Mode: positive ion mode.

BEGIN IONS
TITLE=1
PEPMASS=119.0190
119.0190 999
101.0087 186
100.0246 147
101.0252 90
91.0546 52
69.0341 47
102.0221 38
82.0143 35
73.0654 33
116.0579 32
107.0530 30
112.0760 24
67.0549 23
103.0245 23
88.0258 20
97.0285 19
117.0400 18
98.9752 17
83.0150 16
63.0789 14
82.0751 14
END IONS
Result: Reads as magnesium adduct ion (MgC2H7O4+). Estimated probability 0.61. Collision energy 27.5.

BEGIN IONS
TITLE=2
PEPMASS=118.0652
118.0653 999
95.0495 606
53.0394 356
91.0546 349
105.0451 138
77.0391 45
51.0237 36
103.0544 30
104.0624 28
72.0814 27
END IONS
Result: Tentative composition C8H8N+. Collision energy 27.5.

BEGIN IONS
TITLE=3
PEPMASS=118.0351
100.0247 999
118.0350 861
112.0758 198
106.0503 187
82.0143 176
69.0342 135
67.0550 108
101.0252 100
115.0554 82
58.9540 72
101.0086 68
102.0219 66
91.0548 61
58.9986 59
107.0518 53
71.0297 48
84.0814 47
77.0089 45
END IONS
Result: Reads as magnesium adduct ion (MgC2H8NO3+). Estimated probability 0.70. Collision energy 27.5.

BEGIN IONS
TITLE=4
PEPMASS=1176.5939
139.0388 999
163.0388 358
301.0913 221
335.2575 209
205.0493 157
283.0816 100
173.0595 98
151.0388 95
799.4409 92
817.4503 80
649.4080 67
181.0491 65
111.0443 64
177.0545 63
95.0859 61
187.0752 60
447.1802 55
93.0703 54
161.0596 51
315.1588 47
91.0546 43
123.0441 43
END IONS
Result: Fragments with one fitting formula: 139.0388 C7H7O3+, 111.0443 C6H7O2+, 95.0859 C7H11+, 93.0703 C7H9+. Collision energy 27.5.

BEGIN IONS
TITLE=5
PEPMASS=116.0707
70.0658 999 C4H8N+ loss of CH2O2
116.0707 191 precursor
END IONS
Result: C5H10NO2+; most likely C5H9NO2 as [M+H]+. No structure assigned. Class: Carboxylic acids and derivatives. Estimated probability 0.78. Collision energy 27.5.
Structure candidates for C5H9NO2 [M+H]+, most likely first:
- Proline, O=C(O)C1CCCN1 0.36
- 2-amino-3-methylbut-3-enoic acid, C=C(C)C(N)C(=O)O 0.04
- Allylglycine, C=CCC(N)C(=O)O 0.03
- none of these 0.57

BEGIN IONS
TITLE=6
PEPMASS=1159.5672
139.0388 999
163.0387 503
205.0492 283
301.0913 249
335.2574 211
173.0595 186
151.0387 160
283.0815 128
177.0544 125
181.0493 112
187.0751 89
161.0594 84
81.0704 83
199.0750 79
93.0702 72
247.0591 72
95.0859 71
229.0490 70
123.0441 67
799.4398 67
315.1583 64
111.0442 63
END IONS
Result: Fragments with one fitting formula: 139.0388 C7H7O3+, 123.0441 C7H7O2+, 111.0442 C6H7O2+, 95.0859 C7H11+, 93.0702 C7H9+, 81.0704 C6H9+. Collision energy 27.5.

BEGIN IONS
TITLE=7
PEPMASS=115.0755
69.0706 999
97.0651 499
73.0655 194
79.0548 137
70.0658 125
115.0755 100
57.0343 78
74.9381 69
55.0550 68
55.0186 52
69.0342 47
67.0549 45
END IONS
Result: Losses from the precursor: H2O to 97.0651, 2 H2O to 79.0548, C2H2O to 73.0655, CH2O2 to 69.0706. Fragments with one fitting formula: 97.0651 C6H9O+, 73.0655 C4H9O+, 70.0658 C4H8N+, 69.0706 C5H9+. Collision energy 27.5.

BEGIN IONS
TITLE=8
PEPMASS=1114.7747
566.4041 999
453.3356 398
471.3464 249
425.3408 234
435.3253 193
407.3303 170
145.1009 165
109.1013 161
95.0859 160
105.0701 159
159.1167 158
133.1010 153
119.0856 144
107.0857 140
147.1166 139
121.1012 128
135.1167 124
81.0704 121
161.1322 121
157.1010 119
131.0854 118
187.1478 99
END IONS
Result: Fragments with one fitting formula: 161.1322 C12H17+, 159.1167 C12H15+, 157.1010 C12H13+, 147.1166 C11H15+, 145.1009 C11H13+, 135.1167 C10H15+, 133.1010 C10H13+, 131.0854 C10H11+, 121.1012 C9H13+, 119.0856 C9H11+, 109.1013 C8H13+, 107.0857 C8H11+, 105.0701 C8H9+, 95.0859 C7H11+, 81.0704 C6H9+. Collision energy 27.5.

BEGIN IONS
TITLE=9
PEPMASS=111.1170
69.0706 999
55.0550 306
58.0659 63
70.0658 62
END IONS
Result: Losses from the precursor: C3H6 to 69.0706, C4H8 to 55.0550. Collision energy 27.5.

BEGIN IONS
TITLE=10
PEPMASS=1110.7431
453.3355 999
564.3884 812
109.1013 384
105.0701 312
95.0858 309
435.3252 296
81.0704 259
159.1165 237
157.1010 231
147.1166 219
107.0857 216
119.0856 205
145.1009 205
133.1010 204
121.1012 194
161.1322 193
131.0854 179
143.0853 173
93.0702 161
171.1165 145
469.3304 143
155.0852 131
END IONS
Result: Fragments with one fitting formula: 171.1165 C13H15+, 161.1322 C12H17+, 159.1165 C12H15+, 157.1010 C12H13+, 155.0852 C12H11+, 147.1166 C11H15+, 145.1009 C11H13+, 143.0853 C11H11+, 133.1010 C10H13+, 131.0854 C10H11+, 121.1012 C9H13+, 119.0856 C9H11+, 109.1013 C8H13+, 107.0857 C8H11+, 105.0701 C8H9+, 95.0858 C7H11+, 93.0702 C7H9+, 81.0704 C6H9+. Collision energy 27.5.

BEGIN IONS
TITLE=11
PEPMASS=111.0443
111.0443 999 precursor
83.0497 343 C5H7O+ loss of CO
55.0551 336 C4H7+ loss of C2O2
97.0099 314
88.0047 230
69.0706 64
98.0075 63
65.0393 59 C5H5+ loss of CH2O2
89.0024 48
55.0187 44 C3H3O+ loss of C3H4O
69.0342 40 C4H5O+ loss of C2H2O
93.0702 25
67.0549 23 C5H7+ loss of CO2
87.0044 23
106.0152 23
93.0340 18 C6H5O+ loss of H2O
53.0393 15 C4H5+ loss of C2H2O2
END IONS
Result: C6H7O2+; most likely C6H6O2 as [M+H]+. No structure assigned. Estimated probability 0.72. Collision energy 27.5.
Structure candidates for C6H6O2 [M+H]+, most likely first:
- 5-Methylfurfural, Cc1ccc(C=O)o1 0.27
- Hydroquinone, Oc1ccc(O)cc1 0.07
- 2H-pyran-4-carbaldehyde, O=CC1=CCOC=C1 0.03
- none of these 0.63

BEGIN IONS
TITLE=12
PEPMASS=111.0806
55.0186 999 C3H3O+ loss of C4H8
97.0099 945
88.0047 650
55.0550 505 C4H7+ loss of C3H4O
111.0806 472 precursor
83.0497 439 C5H7O+ loss of C2H4
69.0342 216 C4H5O+ loss of C3H6
98.0075 211
89.0024 180
93.0703 171 C7H9+ loss of H2O
69.0706 170 C5H9+ loss of C2H2O
91.0547 101
106.0151 84
65.0392 76 C5H5+ loss of C2H6O
67.0549 60 C5H7+ loss of C2H4O
87.0043 57
53.0394 51 C4H5+ loss of C3H6O
95.0495 48 C6H7O+ loss of CH4
93.0338 41
107.0126 40
END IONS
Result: Tentative composition C7H11O+. Estimated probability 0.86. Collision energy 27.5.

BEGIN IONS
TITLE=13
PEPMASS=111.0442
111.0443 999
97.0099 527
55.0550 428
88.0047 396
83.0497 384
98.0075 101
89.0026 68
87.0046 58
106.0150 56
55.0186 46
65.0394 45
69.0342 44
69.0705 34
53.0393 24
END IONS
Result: C6H7O2+; most likely C6H6O2 as [M+H]+. No structure assigned. Collision energy 27.5.

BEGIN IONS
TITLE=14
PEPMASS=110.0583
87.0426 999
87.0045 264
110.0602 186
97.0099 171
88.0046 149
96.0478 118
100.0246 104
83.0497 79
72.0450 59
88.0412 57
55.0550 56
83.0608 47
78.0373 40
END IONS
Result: Fragments with one fitting formula: 72.0450 C3H6NO+. Collision energy 27.5.

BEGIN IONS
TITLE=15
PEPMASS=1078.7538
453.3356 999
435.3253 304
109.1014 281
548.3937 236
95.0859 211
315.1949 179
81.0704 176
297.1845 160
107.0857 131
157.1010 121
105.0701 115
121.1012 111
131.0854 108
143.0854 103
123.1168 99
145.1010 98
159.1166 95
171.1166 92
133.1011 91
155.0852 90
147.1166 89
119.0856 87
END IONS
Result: Fragments with one fitting formula: 171.1166 C13H15+, 159.1166 C12H15+, 157.1010 C12H13+, 155.0852 C12H11+, 147.1166 C11H15+, 145.1010 C11H13+, 143.0854 C11H11+, 133.1011 C10H13+, 131.0854 C10H11+, 123.1168 C9H15+, 121.1012 C9H13+, 119.0856 C9H11+, 109.1014 C8H13+, 107.0857 C8H11+, 105.0701 C8H9+, 95.0859 C7H11+, 81.0704 C6H9+. Collision energy 27.5.

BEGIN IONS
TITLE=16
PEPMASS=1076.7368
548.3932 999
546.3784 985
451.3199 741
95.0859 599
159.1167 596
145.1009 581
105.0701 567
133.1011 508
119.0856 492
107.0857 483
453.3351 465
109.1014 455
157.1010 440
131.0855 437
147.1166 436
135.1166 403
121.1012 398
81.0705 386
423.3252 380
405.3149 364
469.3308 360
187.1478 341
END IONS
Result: Fragments with one fitting formula: 159.1167 C12H15+, 157.1010 C12H13+, 147.1166 C11H15+, 145.1009 C11H13+, 135.1166 C10H15+, 133.1011 C10H13+, 131.0855 C10H11+, 121.1012 C9H13+, 119.0856 C9H11+, 109.1014 C8H13+, 107.0857 C8H11+, 105.0701 C8H9+, 95.0859 C7H11+, 81.0705 C6H9+. Collision energy 27.5.

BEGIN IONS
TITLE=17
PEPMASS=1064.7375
534.3782 999
548.3939 970
95.0859 737 C7H11+
159.1167 590 C12H15+
105.0701 585 C8H9+
109.1013 579 C8H13+
145.1010 568 C11H13+
439.3199 567 C29H43O3+
453.3357 567 C30H45O3+
133.1010 559 C10H13+
457.3306 532 C29H45O4+
107.0857 507 C8H11+
147.1166 499 C11H15+
119.0856 496 C9H11+
81.0704 481 C6H9+
435.3253 471 C30H43O2+
121.1012 410 C9H13+
411.3250 405 C28H43O2+
131.0854 403 C10H11+
157.1010 402 C12H13+
93.0703 397 C7H9+
393.3146 391 C28H41O+
END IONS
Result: Tentative composition C63H102NO12+. Estimated probability 0.57. Collision energy 27.5.

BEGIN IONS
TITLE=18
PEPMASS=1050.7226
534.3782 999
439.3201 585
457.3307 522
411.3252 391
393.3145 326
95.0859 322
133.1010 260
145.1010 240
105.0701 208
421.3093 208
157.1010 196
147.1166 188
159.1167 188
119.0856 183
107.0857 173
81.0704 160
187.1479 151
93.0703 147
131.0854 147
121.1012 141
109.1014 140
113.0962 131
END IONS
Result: Fragments with one fitting formula: 159.1167 C12H15+, 157.1010 C12H13+, 147.1166 C11H15+, 145.1010 C11H13+, 133.1010 C10H13+, 131.0854 C10H11+, 121.1012 C9H13+, 119.0856 C9H11+, 113.0962 C7H13O+, 109.1014 C8H13+, 107.0857 C8H11+, 105.0701 C8H9+, 95.0859 C7H11+, 93.0703 C7H9+, 81.0704 C6H9+. Collision energy 27.5.

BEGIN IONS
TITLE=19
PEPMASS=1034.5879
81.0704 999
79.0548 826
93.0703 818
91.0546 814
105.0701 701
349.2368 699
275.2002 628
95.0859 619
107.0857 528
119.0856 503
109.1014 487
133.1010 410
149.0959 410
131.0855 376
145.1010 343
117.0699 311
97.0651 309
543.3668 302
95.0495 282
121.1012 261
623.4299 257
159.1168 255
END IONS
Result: Fragments with one fitting formula: 159.1168 C12H15+, 149.0959 C10H13O+, 145.1010 C11H13+, 133.1010 C10H13+, 131.0855 C10H11+, 121.1012 C9H13+, 119.0856 C9H11+, 117.0699 C9H9+, 109.1014 C8H13+, 107.0857 C8H11+, 105.0701 C8H9+, 97.0651 C6H9O+, 95.0859 C7H11+, 95.0495 C6H7O+, 93.0703 C7H9+, 91.0546 C7H7+, 81.0704 C6H9+, 79.0548 C6H7+. Commonly read as 91.0546 (benzyl or tropylium), though other structures fit. Collision energy 27.5.

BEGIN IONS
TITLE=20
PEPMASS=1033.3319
137.0959 999 C9H13O+
171.0285 850 C7H7O5+
153.0179 812 C7H5O4+
165.0908 794 C10H13O2+
273.0751 712 C15H13O5+
195.0285 709 C9H7O5+
109.1013 498 C8H13+
315.0856 399 C17H15O6+
147.0438 331 C9H7O2+
381.0962 292 C21H17O7+
261.0389 277 C13H9O6+
81.0340 211 C5H5O+
109.0286 184 C6H5O2+
327.1432 173 C16H23O7+
219.0283 171 C11H7O5+
339.0858 164 C19H15O6+
363.0856 153 C21H15O6+
127.0389 149 C6H7O3+
85.0289 141 C4H5O2+
297.0753 139 C17H13O5+
81.0704 125 C6H9+
201.1118 109 C10H17O4+
END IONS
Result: Tentative composition C52H57O22+. Estimated probability 0.60. Collision energy 27.5.

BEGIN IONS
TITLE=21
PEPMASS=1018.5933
81.0705 999 C6H9+
543.3674 924
93.0703 844 C7H9+
79.0548 723 C6H7+
91.0547 691 C7H7+
107.0858 542 C8H11+
105.0702 538 C8H9+
275.2002 519 C18H27O2+
269.1743 519 C15H25O4+
349.2371 509 C21H33O4+
463.3051 469 C27H43O6+
95.0859 456 C7H11+
119.0856 427 C9H11+
133.1011 377 C10H13+
131.0856 329 C10H11+
449.2892 274 C26H41O6+
121.1013 271 C9H13+
145.1010 259 C11H13+
117.0701 254 C9H9+
135.1167 254 C10H15+
159.1167 240 C12H15+
83.0861 219 C6H11+
END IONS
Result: Tentative composition C51H88NO19+. Estimated probability 0.56. Collision energy 27.5.
